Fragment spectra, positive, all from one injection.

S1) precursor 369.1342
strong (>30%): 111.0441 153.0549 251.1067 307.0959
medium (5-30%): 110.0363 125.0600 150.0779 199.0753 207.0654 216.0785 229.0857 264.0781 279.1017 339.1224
By mass alone: 153.0549 C8H9O3+, 125.0600 C7H9O2+. Retention 159 s.

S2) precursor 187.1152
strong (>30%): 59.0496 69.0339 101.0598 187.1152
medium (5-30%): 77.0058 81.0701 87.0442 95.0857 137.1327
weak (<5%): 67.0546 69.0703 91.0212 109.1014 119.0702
Ion formula probably C10H19OS+. Retention 159 s.
Annotated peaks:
187.1152 C10H19OS+ precursor
137.1327 C10H17+ (H2OS lost)
95.0857 C7H11+ (C3H8OS lost)
81.0701 C6H9+
77.0058 C2H5OS+
69.0339 C4H5O+
59.0496 C3H7O+
Structure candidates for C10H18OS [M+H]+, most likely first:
0.12 2-hydroxysulfanyl-1,7,7-trimethylbicyclo[2.2.1]heptane, CC1(C)C2CCC1(C)C(SO)C2
0.08 1,7,7-trimethyl-2-sulfanyloxybicyclo[2.2.1]heptane, CC1(C)C2CCC1(C)C(OS)C2
0.80 none of these

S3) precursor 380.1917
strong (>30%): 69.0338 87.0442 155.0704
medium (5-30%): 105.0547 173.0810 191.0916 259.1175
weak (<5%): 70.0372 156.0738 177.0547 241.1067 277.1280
[M+NH4]+ of C16H26O9, probably CC(O)CC(=O)OC(C)CC(=O)OC(C)CC(=O)OC(C)CC(=O)O. Class: Carboxylic acids and derivatives. Retention 159 s.
Annotated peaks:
277.1280 C12H21O7+
259.1175 C12H19O6+
191.0916 C8H15O5+
177.0547 C10H9O3+
173.0810 C8H13O4+
155.0704 C8H11O3+
105.0547 C4H9O3+
87.0442 C4H7O2+
69.0338 C4H5O+
Structure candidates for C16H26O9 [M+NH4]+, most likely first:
0.78 CC(O)CC(=O)OC(C)CC(=O)OC(C)CC(=O)OC(C)CC(=O)O
0.22 none of these

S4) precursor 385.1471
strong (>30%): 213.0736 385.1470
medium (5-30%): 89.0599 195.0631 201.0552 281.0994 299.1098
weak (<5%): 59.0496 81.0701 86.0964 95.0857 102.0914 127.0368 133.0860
[M+Na]+ of C16H26O9, probably CC(O)CC(=O)OC(C)CC(=O)OC(C)CC(=O)OC(C)CC(=O)O. Class: Carboxylic acids and derivatives. Retention 160 s.
Annotated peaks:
385.1470 C16H26NaO9+ precursor
299.1098 C12H20NaO7+ (C4H6O2 lost)
281.0994 C12H18NaO6+
213.0736 C8H14NaO5+
201.0552 C12H9O3+
195.0631 C8H12NaO4+
133.0860 C6H13O3+ (*C(C)OC(=O)CC(C)O)
127.0368 C4H8NaO3+
95.0857 C7H11+
89.0599 C4H9O2+
81.0701 C6H9+
59.0496 C3H7O+
Structure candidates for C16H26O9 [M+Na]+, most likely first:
0.76 CC(O)CC(=O)OC(C)CC(=O)OC(C)CC(=O)OC(C)CC(=O)O
0.24 none of these

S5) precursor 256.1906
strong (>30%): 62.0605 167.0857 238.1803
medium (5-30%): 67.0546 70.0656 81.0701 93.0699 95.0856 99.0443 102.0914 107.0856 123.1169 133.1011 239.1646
Tentatively the lipid NAE 12:2;O (C14H25NO3, [M+H]+). Retention 161 s.
Annotated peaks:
239.1646 C14H23O3+ (NH3 lost)
238.1803 C14H24NO2+ (H2O lost)
133.1011 C10H13+
123.1169 C9H15+
107.0856 C8H11+
102.0914 C5H12NO+
99.0443 C5H7O2+
95.0856 C7H11+
93.0699 C7H9+
81.0701 C6H9+
70.0656 C4H8N+
67.0546 C5H7+
62.0605 C2H8NO+

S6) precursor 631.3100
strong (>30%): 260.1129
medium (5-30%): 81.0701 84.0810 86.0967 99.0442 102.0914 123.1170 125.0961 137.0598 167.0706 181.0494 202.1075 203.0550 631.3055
By mass alone: 123.1170 C9H15+, 86.0967 C5H12N+, 84.0810 C5H10N+, 81.0701 C6H9+. Retention 162 s.

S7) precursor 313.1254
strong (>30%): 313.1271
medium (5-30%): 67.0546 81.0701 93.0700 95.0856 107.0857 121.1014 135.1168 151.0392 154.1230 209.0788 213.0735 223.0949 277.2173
Ion formula probably C13H22NaO7+. This scan alone may not settle the call. Retention 163 s.
Annotated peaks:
313.1271 C13H22NaO7+ precursor
223.0949 C10H16NaO4+ (C3H6O3 lost)
213.0735 C8H14NaO5+
209.0788 C9H14NaO4+
151.0392 C8H7O3+
135.1168 C10H15+
121.1014 C9H13+
107.0857 C8H11+
95.0856 C7H11+
93.0700 C7H9+
81.0701 C6H9+
67.0546 C5H7+

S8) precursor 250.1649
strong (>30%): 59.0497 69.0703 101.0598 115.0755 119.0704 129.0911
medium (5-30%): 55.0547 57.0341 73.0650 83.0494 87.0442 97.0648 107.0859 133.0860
Ion formula probably C11H24NO5+. Retention 163 s.
Annotated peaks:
133.0860 C6H13O3+
129.0911 C7H13O2+
119.0704 C5H11O3+
115.0755 C6H11O2+
107.0859 C8H11+
101.0598 C5H9O2+
97.0648 C6H9O+
87.0442 C4H7O2+
83.0494 C5H7O+
73.0650 C4H9O+
69.0703 C5H9+
59.0497 C3H7O+
57.0341 C3H5O+
55.0547 C4H7+

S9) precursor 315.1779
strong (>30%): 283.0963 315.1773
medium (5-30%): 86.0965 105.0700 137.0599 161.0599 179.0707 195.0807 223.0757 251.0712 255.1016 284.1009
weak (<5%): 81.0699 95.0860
By mass alone: 105.0700 C8H9+, 95.0860 C7H11+, 86.0965 C5H12N+. Retention 164 s.

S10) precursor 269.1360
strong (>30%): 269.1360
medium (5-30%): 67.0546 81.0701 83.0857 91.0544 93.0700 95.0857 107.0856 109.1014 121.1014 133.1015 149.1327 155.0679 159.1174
By mass alone: 159.1174 C12H15+, 133.1015 C10H13+, 109.1014 C8H13+, 107.0856 C8H11+, 95.0857 C7H11+, 93.0700 C7H9+, 91.0544 C7H7+, 83.0857 C6H11+, 81.0701 C6H9+, 67.0546 C5H7+. Commonly read as 91.0544 (benzyl or tropylium), though other structures fit. Retention 164 s.

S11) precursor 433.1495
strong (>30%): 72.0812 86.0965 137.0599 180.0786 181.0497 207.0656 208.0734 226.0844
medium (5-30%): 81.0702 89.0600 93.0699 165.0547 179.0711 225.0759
By mass alone: 93.0699 C7H9+, 89.0600 C4H9O2+, 86.0965 C5H12N+, 81.0702 C6H9+, 72.0812 C4H10N+. Commonly read as 89.0600 (polyethylene glycol unit), 86.0965 (leucine or isoleucine immonium), though other structures fit. Ranked ion formulas (unconfirmed): C23H21N4O5+ 0.10. Retention 166 s.

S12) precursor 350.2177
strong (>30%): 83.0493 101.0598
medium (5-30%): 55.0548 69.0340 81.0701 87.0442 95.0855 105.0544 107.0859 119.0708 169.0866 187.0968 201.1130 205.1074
Likely formula C16H28O7 ([M+NH4]+, ion C16H32NO7+). This scan alone may not settle the call. Retention 166 s.
Annotated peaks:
205.1074 C9H17O5+
201.1130 C10H17O4+
187.0968 C9H15O4+
169.0866 C9H13O3+
119.0708 C5H11O3+
107.0859 C8H11+
105.0544 C4H9O3+
101.0598 C5H9O2+
95.0855 C7H11+
87.0442 C4H7O2+
83.0493 C5H7O+
81.0701 C6H9+
69.0340 C4H5O+
55.0548 C4H7+

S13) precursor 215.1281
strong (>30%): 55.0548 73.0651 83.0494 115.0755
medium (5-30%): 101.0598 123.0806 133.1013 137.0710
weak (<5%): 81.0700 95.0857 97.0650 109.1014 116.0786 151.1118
Ion formula probably C11H19O4+. Retention 167 s.
Annotated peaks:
133.1013 C10H13+ (CH6O4 lost)
123.0806 C8H11O+ (C3H8O3 lost)
115.0755 C6H11O2+
101.0598 C5H9O2+
83.0494 C5H7O+
73.0651 C4H9O+
55.0548 C4H7+

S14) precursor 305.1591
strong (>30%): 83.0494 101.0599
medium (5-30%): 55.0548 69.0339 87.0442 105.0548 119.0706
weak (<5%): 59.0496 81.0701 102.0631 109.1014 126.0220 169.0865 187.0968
Likely formula C14H24O7 ([M+H]+, ion C14H25O7+). Retention 167 s.
Annotated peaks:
169.0865 C9H13O3+
119.0706 C5H11O3+
105.0548 C4H9O3+
101.0599 C5H9O2+
87.0442 C4H7O2+
83.0494 C5H7O+
69.0339 C4H5O+
55.0548 C4H7+

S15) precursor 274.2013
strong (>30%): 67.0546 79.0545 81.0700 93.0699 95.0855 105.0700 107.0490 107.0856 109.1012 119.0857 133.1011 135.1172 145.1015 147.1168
Ion formula probably C14H28NO4+. Retention 168 s.
Annotated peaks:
147.1168 C11H15+
145.1015 C11H13+
135.1172 C10H15+
133.1011 C10H13+
119.0857 C9H11+
109.1012 C8H13+
107.0856 C8H11+
107.0490 C7H7O+
105.0700 C8H9+
95.0855 C7H11+
93.0699 C7H9+
81.0700 C6H9+
79.0545 C6H7+
67.0546 C5H7+

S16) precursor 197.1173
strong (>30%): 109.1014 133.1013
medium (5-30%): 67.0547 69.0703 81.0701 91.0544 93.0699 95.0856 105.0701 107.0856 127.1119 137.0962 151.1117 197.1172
Ion formula C11H17O3+; adduct and structure open. This scan alone may not settle the call. Retention 168 s.
Annotated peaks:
197.1172 C11H17O3+ precursor
151.1117 C10H15O+ (CH2O2 lost)
137.0962 C9H13O+ (C2H4O2 lost)
133.1013 C10H13+ (CH2O2 + H2O lost)
127.1119 C8H15O+ (C3H2O2 lost)
109.1014 C8H13+ (C3H4O3 lost)
107.0856 C8H11+ (C3H6O3 lost)
105.0701 C8H9+ (C3H8O3 lost)
95.0856 C7H11+
93.0699 C7H9+
91.0544 C7H7+
81.0701 C6H9+
69.0703 C5H9+
67.0547 C5H7+

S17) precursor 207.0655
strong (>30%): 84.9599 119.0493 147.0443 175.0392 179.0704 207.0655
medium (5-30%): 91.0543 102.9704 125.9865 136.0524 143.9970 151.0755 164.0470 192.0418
Ion formula C11H11O4+; adduct and structure open. Class: Cinnamic acids and derivatives. Retention 169 s.
Annotated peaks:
207.0655 C11H11O4+ precursor
192.0418 C10H8O4+•
179.0704 C10H11O3+ (CO lost)
175.0392 C10H7O3+ (CH4O lost)
164.0470 C9H8O3+•
151.0755 C9H11O2+ (C2O2 lost)
147.0443 C9H7O2+ (C2H4O2 lost)
136.0524 C8H8O2+•
119.0493 C8H7O+ (C3H4O3 lost)
91.0543 C7H7+

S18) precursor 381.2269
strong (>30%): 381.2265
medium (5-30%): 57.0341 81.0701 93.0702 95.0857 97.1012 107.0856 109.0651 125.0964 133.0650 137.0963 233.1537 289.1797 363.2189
Ion formula probably C19H34NaO6+. Another ion of the same compound would help confirm this. Retention 170 s.
Annotated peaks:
381.2265 C19H34NaO6+ precursor
289.1797 C18H25O3+ (CH9NaO3 lost)
137.0963 C9H13O+
133.0650 C9H9O+
125.0964 C8H13O+
109.0651 C7H9O+
107.0856 C8H11+
97.1012 C7H13+
95.0857 C7H11+
93.0702 C7H9+
81.0701 C6H9+
57.0341 C3H5O+

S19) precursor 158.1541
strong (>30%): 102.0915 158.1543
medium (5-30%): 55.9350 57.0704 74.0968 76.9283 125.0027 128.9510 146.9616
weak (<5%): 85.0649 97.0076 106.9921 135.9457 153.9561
Likely formula C9H19NO ([M+H]+, ion C9H20NO+). Retention 170 s.

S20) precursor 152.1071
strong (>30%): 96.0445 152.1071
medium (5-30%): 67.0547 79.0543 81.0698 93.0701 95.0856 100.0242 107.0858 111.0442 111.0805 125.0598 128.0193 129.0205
Likely formula C9H13NO ([M+H]+, ion C9H14NO+). Retention 172 s.
Annotated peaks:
152.1071 C9H14NO+ precursor
111.0805 C7H11O+ (C2H3N lost)
107.0858 C8H11+ (CH3NO lost)
96.0445 C5H6NO+ (C4H8 lost)
95.0856 C7H11+ (C2H3NO lost)
93.0701 C7H9+ (C2H5NO lost)
81.0698 C6H9+ (C3H5NO lost)
79.0543 C6H7+ (C3H7NO lost)
67.0547 C5H7+ (C4H7NO lost)

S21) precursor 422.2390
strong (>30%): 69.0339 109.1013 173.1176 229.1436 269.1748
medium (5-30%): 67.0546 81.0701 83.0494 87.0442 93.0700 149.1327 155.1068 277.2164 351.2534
Likely formula C19H32O9 ([M+NH4]+, ion C19H36NO9+). This scan alone may not settle the call. Retention 173 s.
Annotated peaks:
277.2164 C18H29O2+
269.1748 C15H25O4+
229.1436 C12H21O4+
173.1176 C9H17O3+
155.1068 C9H15O2+
149.1327 C11H17+
109.1013 C8H13+
93.0700 C7H9+
87.0442 C4H7O2+
83.0494 C5H7O+
81.0701 C6H9+
69.0339 C4H5O+
67.0546 C5H7+

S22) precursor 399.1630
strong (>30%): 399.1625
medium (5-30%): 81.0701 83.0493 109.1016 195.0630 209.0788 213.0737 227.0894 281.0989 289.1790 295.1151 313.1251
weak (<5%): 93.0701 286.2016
By mass alone: 109.1016 C8H13+, 93.0701 C7H9+, 81.0701 C6H9+. Retention 173 s.

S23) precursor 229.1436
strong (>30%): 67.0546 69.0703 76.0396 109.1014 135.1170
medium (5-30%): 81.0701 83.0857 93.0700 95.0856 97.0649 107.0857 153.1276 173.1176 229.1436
Likely formula C12H20O4 ([M+H]+, ion C12H21O4+). Retention 173 s.
Annotated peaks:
229.1436 C12H21O4+ precursor
173.1176 C9H17O3+ (C3H4O lost)
153.1276 C10H17O+ (C2H4O3 lost)
135.1170 C10H15+ (C2H6O4 lost)
109.1014 C8H13+
107.0857 C8H11+
97.0649 C6H9O+
95.0856 C7H11+
93.0700 C7H9+
83.0857 C6H11+
81.0701 C6H9+
69.0703 C5H9+
67.0546 C5H7+

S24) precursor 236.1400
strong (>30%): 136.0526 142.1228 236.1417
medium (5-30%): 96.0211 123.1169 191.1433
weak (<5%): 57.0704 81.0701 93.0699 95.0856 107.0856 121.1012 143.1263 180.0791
Likely formula C11H22ClNO2 ([M+H]+, ion C11H23ClNO2+). Retention 174 s.
Annotated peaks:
236.1417 C11H23ClNO2+ precursor
180.0791 C7H15ClNO2+ (C4H8 lost)
142.1228 C8H16NO+ (C3H7ClO lost)
136.0526 C5H11ClNO+
123.1169 C9H15+
96.0211 C2H7ClNO+
81.0701 C6H9+
Structure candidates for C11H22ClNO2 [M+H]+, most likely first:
0.19 CC1(C)CC(O)CC(C)(C)N1OCCCl (in silico)
0.81 none of these

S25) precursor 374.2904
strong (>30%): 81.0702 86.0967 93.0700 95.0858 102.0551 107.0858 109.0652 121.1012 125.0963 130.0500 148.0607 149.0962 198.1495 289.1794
Ion formula C20H40NO5+; adduct and structure open. This scan alone may not settle the call. Retention 176 s.
Annotated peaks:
198.1495 C11H20NO2+
149.0962 C10H13O+
125.0963 C8H13O+
121.1012 C9H13+
109.0652 C7H9O+
107.0858 C8H11+
95.0858 C7H11+
93.0700 C7H9+
81.0702 C6H9+

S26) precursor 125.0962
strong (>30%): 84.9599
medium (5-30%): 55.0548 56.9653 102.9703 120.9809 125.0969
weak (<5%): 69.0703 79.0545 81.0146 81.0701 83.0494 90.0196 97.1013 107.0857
Ion formula probably C8H13O+. May be an in-source fragment. Some main peaks are unassigned, so the spectrum may be mixed. Retention 176 s.

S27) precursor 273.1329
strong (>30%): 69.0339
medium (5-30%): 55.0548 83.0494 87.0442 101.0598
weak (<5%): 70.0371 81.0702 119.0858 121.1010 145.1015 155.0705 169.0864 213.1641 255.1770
Likely formula C13H20O6 ([M+H]+, ion C13H21O6+). Retention 177 s.
Annotated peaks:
101.0598 C5H9O2+
87.0442 C4H7O2+
83.0494 C5H7O+
69.0339 C4H5O+
55.0548 C4H7+
Structure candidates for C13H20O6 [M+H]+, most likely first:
0.15 CC1CCC(=O)OC(C)CC(=O)OC(C)CC(=O)O1 (in silico)
0.11 CC1CC(=O)OC(CCCC2OC(=O)CC(C)O2)O1
0.05 CCC1CC(=O)OC(C)CC(=O)OC(C)CC(=O)O1
0.04 C=C(C)C(=O)OCC(CO)(CO)COC(=O)C(=C)C
0.65 none of these

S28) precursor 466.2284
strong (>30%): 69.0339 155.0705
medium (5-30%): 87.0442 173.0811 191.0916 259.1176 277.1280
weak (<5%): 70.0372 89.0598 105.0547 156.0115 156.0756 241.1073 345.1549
Tentatively CC(O)CC(=O)OC(C)CC(=O)OC(C)CC(=O)OC(C)CC(=O)OC(C)CC(=O)O (C20H32O11, [M+NH4]+). Class: Carboxylic acids and derivatives. Retention 180 s.
Annotated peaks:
277.1280 C12H21O7+
259.1176 C12H19O6+
191.0916 C8H15O5+
173.0811 C8H13O4+
155.0705 C8H11O3+
105.0547 C4H9O3+
87.0442 C4H7O2+
69.0339 C4H5O+
Structure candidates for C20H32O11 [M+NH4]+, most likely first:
0.68 CC(O)CC(=O)OC(C)CC(=O)OC(C)CC(=O)OC(C)CC(=O)OC(C)CC(=O)O
0.32 none of these

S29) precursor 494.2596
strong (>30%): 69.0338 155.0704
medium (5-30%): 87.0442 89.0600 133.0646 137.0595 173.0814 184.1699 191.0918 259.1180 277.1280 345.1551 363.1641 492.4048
Likely formula C22H36O11 ([M+NH4]+, ion C22H40NO11+). Class: Carboxylic acids and derivatives. Retention 180 s.
Annotated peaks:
363.1641 C16H27O9+
345.1551 C16H25O8+
277.1280 C12H21O7+
259.1180 C12H19O6+
191.0918 C8H15O5+
184.1699 C11H22NO+
173.0814 C8H13O4+
155.0704 C8H11O3+
137.0595 C8H9O2+
133.0646 C9H9O+
89.0600 C4H9O2+
87.0442 C4H7O2+
69.0338 C4H5O+
Structure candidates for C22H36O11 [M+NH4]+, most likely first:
0.19 CCOC(=O)CC(C)OC(=O)CC(C)OC(=O)CC(C)OC(=O)CC(C)OC(=O)CC(C)O (in silico)
0.81 none of these

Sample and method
Source given for the study: environmental samples
MS platform: Q Exactive
Preparation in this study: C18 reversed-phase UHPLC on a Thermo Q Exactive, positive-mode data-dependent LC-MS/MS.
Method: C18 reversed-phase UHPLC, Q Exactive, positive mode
Data set: EMP 500 Metabolomics
